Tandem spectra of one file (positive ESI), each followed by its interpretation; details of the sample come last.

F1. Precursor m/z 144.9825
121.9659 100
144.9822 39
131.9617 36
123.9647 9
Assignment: Reads as inorganic or metal-containing ion. RT = 637 s

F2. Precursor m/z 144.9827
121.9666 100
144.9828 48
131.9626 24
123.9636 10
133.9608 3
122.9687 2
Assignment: Best ion formula, uncertain: C5H2N2NaS+. A better scan would help confirm this. Some main peaks are unassigned, so the spectrum may be mixed. RT = 639 s

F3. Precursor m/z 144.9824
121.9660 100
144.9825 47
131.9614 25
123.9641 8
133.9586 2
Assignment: Reads as inorganic or metal-containing ion. RT = 644 s

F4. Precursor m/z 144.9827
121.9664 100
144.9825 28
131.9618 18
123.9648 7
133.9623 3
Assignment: Best ion formula, uncertain: C5H2N2NaS+. A better scan would help confirm this. Some main peaks are unassigned, so the spectrum may be mixed. RT = 640 s

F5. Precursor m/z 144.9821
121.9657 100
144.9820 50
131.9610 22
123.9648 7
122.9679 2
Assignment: Reads as inorganic or metal-containing ion. RT = 643 s

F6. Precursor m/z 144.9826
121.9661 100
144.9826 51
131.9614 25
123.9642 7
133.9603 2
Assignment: Best ion formula, uncertain: C5H2N2NaS+. A better scan would help confirm this. Some main peaks are unassigned, so the spectrum may be mixed. RT = 645 s

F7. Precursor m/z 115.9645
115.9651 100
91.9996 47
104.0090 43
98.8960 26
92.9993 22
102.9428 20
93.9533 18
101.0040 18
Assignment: Reads as inorganic or metal-containing ion. A better scan would help confirm this. RT = 641 s

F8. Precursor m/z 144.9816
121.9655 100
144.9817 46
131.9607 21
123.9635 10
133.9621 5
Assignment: Reads as inorganic or metal-containing ion. RT = 642 s

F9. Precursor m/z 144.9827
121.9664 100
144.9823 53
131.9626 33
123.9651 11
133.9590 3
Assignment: Best ion formula, uncertain: C5H2N2NaS+. A better scan would help confirm this. Some main peaks are unassigned, so the spectrum may be mixed. RT = 638 s

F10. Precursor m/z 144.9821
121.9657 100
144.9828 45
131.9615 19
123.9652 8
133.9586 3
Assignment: Reads as inorganic or metal-containing ion. RT = 643 s

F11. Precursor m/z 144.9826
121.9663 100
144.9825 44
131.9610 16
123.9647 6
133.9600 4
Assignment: Best ion formula, uncertain: C5H2N2NaS+. A better scan would help confirm this. Some main peaks are unassigned, so the spectrum may be mixed. RT = 645 s

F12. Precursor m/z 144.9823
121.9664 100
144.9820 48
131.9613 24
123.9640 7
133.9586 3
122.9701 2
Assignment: Reads as inorganic or metal-containing ion. RT = 641 s

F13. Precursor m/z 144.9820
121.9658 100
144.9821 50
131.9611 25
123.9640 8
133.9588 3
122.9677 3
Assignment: Reads as inorganic or metal-containing ion. RT = 644 s

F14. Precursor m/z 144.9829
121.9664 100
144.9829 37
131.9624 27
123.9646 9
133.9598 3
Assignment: Best ion formula, uncertain: C5H2N2NaS+. A better scan would help confirm this. Some main peaks are unassigned, so the spectrum may be mixed. RT = 641 s

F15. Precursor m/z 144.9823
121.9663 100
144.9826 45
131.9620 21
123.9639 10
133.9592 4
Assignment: Reads as inorganic or metal-containing ion. RT = 637 s

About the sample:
Acquired on: maXis 4G
Run type: blank
Study: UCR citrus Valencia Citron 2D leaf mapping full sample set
